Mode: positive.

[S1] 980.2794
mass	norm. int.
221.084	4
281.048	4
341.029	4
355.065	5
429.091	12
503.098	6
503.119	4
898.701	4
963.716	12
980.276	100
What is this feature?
Likely siloxane background ion. This scan alone may not settle the call. Confidence 0.93. Elutes at 9.7 min.

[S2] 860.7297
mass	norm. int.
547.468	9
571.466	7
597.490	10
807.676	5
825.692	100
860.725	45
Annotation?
C53H98NO7+; most likely C53H94O7 as [M+NH4]+. No structure assigned. Confidence 0.95. Elutes at 8.7 min.
Peak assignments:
  860.725 C53H98NO7+ (precursor)
  825.692 C53H93O6+ (loss of H2O + NH3)
  547.468 C35H63O4+

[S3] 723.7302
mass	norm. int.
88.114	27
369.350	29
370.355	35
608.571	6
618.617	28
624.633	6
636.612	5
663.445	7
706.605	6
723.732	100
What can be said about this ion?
Tentative formulas, best first: C46H95N2O3+ 0.15. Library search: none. Elutes at 8.7 min.

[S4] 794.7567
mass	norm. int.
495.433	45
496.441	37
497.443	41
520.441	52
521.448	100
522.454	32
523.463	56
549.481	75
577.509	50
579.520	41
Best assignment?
Tentative composition C50H100NO5+. Elutes at 9.9 min.

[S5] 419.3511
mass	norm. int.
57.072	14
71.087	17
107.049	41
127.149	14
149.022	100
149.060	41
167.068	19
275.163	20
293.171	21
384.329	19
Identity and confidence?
Tentative composition C27H47O3+. Possibly formed in the source. Elutes at 8.2 min.

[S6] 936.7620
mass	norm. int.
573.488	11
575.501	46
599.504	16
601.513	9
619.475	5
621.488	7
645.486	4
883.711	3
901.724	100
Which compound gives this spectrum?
Tentative composition C59H102NO7+. Elutes at 8.9 min.
Peak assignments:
  901.724 C59H97O6+ (loss of H2O + NH3)
  621.488 C41H65O4+
  575.501 C37H67O4+
  573.488 C37H65O4+

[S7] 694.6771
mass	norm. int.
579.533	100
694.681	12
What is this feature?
Likely inorganic or metal-containing ion. This scan alone may not settle the call. Confidence 0.78. Elutes at 8.7 min.

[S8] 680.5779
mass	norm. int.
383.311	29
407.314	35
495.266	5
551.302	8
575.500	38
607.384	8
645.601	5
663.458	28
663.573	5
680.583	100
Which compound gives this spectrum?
Tentative composition C41H78NO6+. This scan alone may not settle the call. Elutes at 8.5 min.

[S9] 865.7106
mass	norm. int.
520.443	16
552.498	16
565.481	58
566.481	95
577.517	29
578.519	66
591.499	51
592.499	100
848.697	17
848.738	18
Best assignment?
Tentative composition C55H94NO6+. The selected precursor is its M+1 isotope peak. Elutes at 9.5 min.

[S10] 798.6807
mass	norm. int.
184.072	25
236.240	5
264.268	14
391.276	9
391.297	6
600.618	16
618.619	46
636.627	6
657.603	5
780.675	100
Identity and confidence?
Composition C47H92NO8+; not identified further. Confidence 1.00. Elutes at 8.2 min.
Peak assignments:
  657.603 C40H81O6+
  636.627 C41H82NO3+
  618.619 C41H80NO2+
  391.297 C28H39O+
  264.268 C18H34N+
  184.072 C9H12O4+•

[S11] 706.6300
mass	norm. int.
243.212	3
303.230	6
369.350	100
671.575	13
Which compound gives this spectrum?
Tentative composition C44H84NO5+. This ion alone may not settle the call. Confidence 0.58. Elutes at 9.2 min.
Peak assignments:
  369.350 C27H45+
  303.230 C20H31O2+

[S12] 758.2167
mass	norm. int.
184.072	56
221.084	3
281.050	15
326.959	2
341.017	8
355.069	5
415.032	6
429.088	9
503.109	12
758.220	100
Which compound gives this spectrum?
Likely siloxane background ion. Confidence 0.95. Elutes at 8.6 min.

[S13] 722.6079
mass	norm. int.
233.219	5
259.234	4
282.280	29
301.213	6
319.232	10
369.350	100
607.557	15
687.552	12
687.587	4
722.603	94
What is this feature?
Tentative composition C47H80NO4+. This scan alone may not settle the call. Confidence 0.72. Elutes at 8.5 min.
Peak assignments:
  722.603 C47H80NO4+ (precursor)
  369.350 C27H45+
  282.280 C18H36NO+

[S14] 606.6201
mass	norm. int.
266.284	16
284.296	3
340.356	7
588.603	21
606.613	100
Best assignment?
Composition C40H80NO2+; not identified further. Confidence 1.00. Elutes at 8.6 min.
Peak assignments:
  606.613 C40H80NO2+ (precursor)
  340.356 C22H46NO+
  284.296 C18H38NO+
  266.284 C18H36N+
Candidates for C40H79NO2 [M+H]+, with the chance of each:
  N-[(E,2S,3R)-3-hydroxyoctadec-4-en-2-yl]docosanamide, CCCCCCCCCCCCCC=CC(O)C(C)NC(=O)CCCCCCCCCCCCCCCCCCCCC: 0.43
  CCCCCCCCCCCCCC=CC(O)CCNC(=O)CCCCCCCCCCCCCCCCCCCCC (in silico): 0.03
  CCCCCCCCCCCCCC=CCC(CO)NC(=O)CCCCCCCCCCCCCCCCCCCCC (in silico): 0.03
  none of these: 0.51

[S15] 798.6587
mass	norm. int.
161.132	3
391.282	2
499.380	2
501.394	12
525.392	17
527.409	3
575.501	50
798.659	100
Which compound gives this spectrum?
Tentative composition C50H88NO6+. Elutes at 9.4 min.
Peak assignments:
  798.659 C50H88NO6+ (precursor)
  575.501 C37H67O4+
  527.409 C34H55O4+
  525.392 C34H53O4+
  501.394 C32H53O4+
  161.132 C12H17+

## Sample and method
Source: Homo sapiens
Run details: material: plasma
Title: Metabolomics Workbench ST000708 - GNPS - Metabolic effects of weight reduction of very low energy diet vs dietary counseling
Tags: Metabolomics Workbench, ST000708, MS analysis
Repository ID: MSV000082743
